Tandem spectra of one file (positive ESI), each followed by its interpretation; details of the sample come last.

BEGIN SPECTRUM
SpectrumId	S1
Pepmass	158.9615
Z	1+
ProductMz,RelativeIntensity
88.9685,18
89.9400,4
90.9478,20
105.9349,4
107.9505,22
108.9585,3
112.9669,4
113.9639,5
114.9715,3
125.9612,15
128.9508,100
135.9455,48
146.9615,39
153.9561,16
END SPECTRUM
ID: Likely inorganic or metal-containing ion. Elutes at 0.5 min.

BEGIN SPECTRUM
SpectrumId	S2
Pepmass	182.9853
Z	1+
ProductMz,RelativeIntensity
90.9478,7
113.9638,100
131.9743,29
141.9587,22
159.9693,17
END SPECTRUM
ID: Likely inorganic or metal-containing ion. Elutes at 0.5 min.

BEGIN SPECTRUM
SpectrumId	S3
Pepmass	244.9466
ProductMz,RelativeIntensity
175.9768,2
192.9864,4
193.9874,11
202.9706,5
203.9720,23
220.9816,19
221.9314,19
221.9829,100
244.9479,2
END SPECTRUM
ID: Likely inorganic or metal-containing ion. Elutes at 0.5 min.

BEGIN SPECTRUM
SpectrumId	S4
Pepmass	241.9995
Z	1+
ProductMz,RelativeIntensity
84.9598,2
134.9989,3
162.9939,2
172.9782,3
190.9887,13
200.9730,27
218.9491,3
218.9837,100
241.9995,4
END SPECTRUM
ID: Likely inorganic or metal-containing ion. Elutes at 0.5 min.

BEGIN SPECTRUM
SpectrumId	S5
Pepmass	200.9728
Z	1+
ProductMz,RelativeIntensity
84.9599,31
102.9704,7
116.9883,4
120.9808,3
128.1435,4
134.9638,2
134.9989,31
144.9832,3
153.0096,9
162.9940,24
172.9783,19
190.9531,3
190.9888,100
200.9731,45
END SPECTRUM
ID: Probably not a sample metabolite as such: calcium adduct ion, CaC8H3NO3+. Elutes at 0.6 min.

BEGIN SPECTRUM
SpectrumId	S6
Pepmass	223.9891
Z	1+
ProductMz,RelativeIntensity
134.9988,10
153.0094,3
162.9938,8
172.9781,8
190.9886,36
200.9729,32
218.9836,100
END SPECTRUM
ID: Likely metal adduct ion. Elutes at 0.6 min.

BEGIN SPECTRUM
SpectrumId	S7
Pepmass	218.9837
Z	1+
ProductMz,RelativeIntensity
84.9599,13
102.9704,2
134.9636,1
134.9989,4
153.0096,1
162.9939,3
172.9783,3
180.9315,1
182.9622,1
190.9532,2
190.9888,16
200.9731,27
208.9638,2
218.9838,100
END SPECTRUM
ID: Probably not a sample metabolite as such: calcium adduct ion, CaC8H5NO4+. Elutes at 0.6 min.

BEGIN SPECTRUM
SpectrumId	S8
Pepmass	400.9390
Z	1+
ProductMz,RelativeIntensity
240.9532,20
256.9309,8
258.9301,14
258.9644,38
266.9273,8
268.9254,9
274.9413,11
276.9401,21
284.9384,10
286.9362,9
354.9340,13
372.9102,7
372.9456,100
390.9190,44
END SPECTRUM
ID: Likely inorganic or metal-containing ion. Elutes at 0.6 min.

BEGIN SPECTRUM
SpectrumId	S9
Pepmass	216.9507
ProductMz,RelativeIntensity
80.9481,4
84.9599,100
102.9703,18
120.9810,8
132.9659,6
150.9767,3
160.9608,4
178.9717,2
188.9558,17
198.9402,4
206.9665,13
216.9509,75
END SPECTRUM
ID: Likely inorganic or metal-containing ion. Elutes at 0.6 min.

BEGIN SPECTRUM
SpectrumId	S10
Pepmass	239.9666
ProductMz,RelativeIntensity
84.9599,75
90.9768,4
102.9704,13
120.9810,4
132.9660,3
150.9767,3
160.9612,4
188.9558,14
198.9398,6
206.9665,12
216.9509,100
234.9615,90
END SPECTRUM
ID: Likely inorganic or metal-containing ion. Elutes at 0.6 min.

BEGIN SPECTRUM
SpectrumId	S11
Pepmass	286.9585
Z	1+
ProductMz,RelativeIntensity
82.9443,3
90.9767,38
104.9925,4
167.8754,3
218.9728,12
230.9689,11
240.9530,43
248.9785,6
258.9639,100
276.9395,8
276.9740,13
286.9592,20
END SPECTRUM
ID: Likely inorganic or metal-containing ion. Elutes at 0.6 min.

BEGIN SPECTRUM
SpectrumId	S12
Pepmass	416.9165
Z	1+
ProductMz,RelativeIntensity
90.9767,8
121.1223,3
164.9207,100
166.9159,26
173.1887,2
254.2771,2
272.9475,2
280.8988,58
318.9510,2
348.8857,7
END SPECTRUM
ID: Likely inorganic or metal-containing ion. Elutes at 0.6 min.

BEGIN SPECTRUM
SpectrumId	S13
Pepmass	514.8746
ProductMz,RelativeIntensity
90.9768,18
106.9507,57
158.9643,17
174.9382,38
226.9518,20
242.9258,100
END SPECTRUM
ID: Likely inorganic or metal-containing ion. Elutes at 0.6 min.

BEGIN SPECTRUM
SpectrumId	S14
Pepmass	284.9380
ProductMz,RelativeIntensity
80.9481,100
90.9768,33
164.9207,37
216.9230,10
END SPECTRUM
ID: Likely inorganic or metal-containing ion. Elutes at 0.6 min.

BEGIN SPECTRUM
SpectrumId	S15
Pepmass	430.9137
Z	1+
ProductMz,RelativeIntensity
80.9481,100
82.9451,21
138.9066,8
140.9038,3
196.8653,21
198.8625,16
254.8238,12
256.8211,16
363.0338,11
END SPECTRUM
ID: Likely inorganic or metal-containing ion. Elutes at 0.6 min.

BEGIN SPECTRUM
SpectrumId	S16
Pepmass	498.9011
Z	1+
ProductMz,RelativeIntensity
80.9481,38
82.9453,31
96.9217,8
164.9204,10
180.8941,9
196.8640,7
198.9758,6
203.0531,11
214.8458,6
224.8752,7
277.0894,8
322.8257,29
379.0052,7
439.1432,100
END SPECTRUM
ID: Likely inorganic or metal-containing ion. Elutes at 0.6 min.

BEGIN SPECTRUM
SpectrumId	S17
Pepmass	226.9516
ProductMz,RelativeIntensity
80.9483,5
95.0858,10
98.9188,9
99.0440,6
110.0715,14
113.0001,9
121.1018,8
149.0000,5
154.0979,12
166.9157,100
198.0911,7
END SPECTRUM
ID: Probably not a sample metabolite as such: salt cluster ion, C3H3O6Na4+. This scan alone may not settle the call. Elutes at 0.6 min.

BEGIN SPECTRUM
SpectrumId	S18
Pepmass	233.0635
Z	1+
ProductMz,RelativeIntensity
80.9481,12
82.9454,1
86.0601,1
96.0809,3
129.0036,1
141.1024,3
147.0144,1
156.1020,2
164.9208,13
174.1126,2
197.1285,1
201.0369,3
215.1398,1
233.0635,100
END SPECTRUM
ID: Ion formula probably C7H14NaO7+. Elutes at 0.6 min.

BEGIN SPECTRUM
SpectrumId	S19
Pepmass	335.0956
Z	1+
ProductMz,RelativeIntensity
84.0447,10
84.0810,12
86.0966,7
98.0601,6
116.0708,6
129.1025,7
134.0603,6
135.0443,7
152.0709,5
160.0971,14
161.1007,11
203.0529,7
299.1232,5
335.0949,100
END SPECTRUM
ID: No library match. No confident formula. Mass differences fit C5H8O4 to 203.0529. Fragments with one fitting formula: 160.0971 C7H14NO3+, 152.0709 C8H10NO2+, 129.1025 C6H13N2O+, 116.0708 C5H10NO2+, 98.0601 C5H8NO+, 86.0966 C5H12N+, 84.0810 C5H10N+, 84.0447 C4H6NO+. Often a marker: 86.0966 (leucine or isoleucine immonium), 84.0810 (lysine or pipecolate immonium), 84.0447 (glutamate or glutamine fragment); isomers are possible. Elutes at 0.7 min.

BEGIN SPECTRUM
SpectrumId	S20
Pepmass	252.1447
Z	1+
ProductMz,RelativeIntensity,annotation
84.0810,5,C5H10N+
86.0966,6,C5H12N+
104.1071,100,C5H14NO+
111.0442,9,C6H7O2+
117.0548,4,
124.0759,17,C7H10NO+
127.0393,5,C6H7O3+
132.0657,5,C5H10NO3+
132.1021,19,C6H14NO2+
192.1385,5,
193.0977,4,
234.1136,12,
234.1503,5,
252.1412,36,
END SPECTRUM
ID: Likely formula C10H22NO6 ([M]+, ion C10H22NO6+). This scan alone may not settle the call. Elutes at 0.7 min.
Ranked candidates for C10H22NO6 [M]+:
C[N+](C)(C)CCOC(=O)C(O)C(O)C(O)CO (in silico) (0.14)
other (0.86)

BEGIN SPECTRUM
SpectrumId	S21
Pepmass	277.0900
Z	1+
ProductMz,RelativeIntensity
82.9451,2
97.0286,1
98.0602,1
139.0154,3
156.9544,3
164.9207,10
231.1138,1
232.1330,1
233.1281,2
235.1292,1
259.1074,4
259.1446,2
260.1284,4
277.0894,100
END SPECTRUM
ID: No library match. No confident formula. Fragments with one fitting formula: 98.0602 C5H8NO+, 97.0286 C5H5O2+. Elutes at 0.7 min.

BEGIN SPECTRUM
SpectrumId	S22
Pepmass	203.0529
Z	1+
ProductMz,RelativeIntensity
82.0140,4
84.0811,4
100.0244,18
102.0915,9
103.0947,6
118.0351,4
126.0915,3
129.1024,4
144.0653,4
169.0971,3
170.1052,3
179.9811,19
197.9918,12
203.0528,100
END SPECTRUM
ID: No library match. No confident formula. Elutes at 0.7 min.

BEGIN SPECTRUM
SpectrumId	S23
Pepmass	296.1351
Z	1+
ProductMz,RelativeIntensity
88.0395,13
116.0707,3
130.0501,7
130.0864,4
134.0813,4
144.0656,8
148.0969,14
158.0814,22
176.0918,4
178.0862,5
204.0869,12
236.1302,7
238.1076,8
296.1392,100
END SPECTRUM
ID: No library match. No confident formula. Mass differences fit C6H10O5 to 134.0813, C6H12O6 to 116.0707. Fragments with one fitting formula: 158.0814 C7H12NO3+, 148.0969 C6H14NO3+, 144.0656 C6H10NO3+, 134.0813 C5H12NO3+, 130.0864 C6H12NO2+, 130.0501 C5H8NO3+, 116.0707 C5H10NO2+, 88.0395 C3H6NO2+. Elutes at 0.7 min.

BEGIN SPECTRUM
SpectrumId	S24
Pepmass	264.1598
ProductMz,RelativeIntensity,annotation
112.0757,1,C6H10NO+
144.0657,4,C6H10NO3+
178.0865,1,C10H12NO2+ (loss of C5H10O)
190.1228,3,C12H16NO+ (loss of C3H6O2)
196.0970,4,C10H14NO3+ (loss of C5H8)
204.1025,1,C12H14NO2+ (loss of C3H8O)
204.1387,1,C13H18NO+ (loss of C2H4O2)
214.1076,1,
218.1178,1,C13H16NO2+ (loss of C2H6O)
220.1325,1,C13H18NO2+ (loss of C2H4O)
232.1181,1,
246.1117,3,
246.1498,2,C15H20NO2+ (loss of H2O)
264.1599,100,C15H22NO3+ precursor
END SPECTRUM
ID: Ion formula C15H22NO3+; adduct and structure open. This scan alone may not settle the call. Elutes at 0.7 min.

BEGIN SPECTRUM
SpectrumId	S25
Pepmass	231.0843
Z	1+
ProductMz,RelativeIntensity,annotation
84.0447,1,
98.9843,8,
111.0441,1,C6H7O2+
126.0553,1,
128.0705,1,
130.0864,1,
139.0391,1,C7H7O3+ (loss of CH9NaO3)
143.0105,2,
186.1279,1,
187.0370,1,
195.0767,1,
199.0577,3,C7H12NaO5+ (loss of CH4O)
214.1230,1,
231.0844,100,C8H16NaO6+ precursor
END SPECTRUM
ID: Ion formula probably C8H16NaO6+. This scan alone may not settle the call. Elutes at 0.7 min.

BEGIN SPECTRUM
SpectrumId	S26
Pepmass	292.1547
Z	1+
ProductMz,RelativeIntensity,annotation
101.0411,1,
126.0552,1,C6H8NO2+
146.0813,1,C6H12NO3+
188.1077,1,C12H14NO+
204.1389,1,C13H18NO+ (loss of C3H4O3)
218.1185,1,C13H16NO2+ (loss of C3H6O2)
229.1192,1,
232.1346,1,
242.1022,1,
255.0979,1,
274.1454,3,
275.1389,1,
285.1451,2,
292.1558,100,C16H22NO4+ precursor
END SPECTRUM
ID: Likely formula C16H21NO4 ([M+H]+, ion C16H22NO4+). Elutes at 0.8 min.

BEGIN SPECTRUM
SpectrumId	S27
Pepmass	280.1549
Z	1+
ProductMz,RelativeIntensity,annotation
104.1071,5,C5H14NO+
110.0600,2,C6H8NO+
111.0441,2,C6H7O2+
116.0706,2,C5H10NO2+
124.0759,2,C7H10NO+
126.0547,2,C6H8NO2+
212.0909,2,
220.1325,2,C13H18NO2+ (loss of C2H4O2)
221.0187,6,
230.1023,3,
244.1185,2,
248.1121,4,
262.1269,4,
280.1551,100,C15H22NO4+ precursor
END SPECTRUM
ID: Ion formula probably C15H22NO4+. This scan alone may not settle the call. Elutes at 0.8 min.

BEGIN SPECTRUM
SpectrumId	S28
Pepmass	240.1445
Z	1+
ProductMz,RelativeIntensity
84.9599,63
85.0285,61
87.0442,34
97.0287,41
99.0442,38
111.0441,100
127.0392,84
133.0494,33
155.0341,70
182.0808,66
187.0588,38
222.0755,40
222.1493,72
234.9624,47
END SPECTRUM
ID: Ion formula probably C9H22NO6+. The call may need more than this one scan. Elutes at 0.8 min.

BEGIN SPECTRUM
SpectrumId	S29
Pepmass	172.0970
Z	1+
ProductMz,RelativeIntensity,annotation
80.0497,32,C5H6N+ (loss of C3H8O3)
98.0601,100,C5H8NO+ (loss of C3H6O2)
172.0969,30,C8H14NO3+ precursor
END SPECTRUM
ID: Likely formula C8H13NO3 ([M+H]+, ion C8H14NO3+). Class: Carboxylic acids and derivatives. Elutes at 0.9 min.

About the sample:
MS platform: Q Exactive
Study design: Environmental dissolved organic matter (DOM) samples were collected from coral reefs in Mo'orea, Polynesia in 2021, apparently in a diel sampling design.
Run details: run type: standard; material: DOM standard
Project: Moorea2021 Diel PearlJam Recharge
Repository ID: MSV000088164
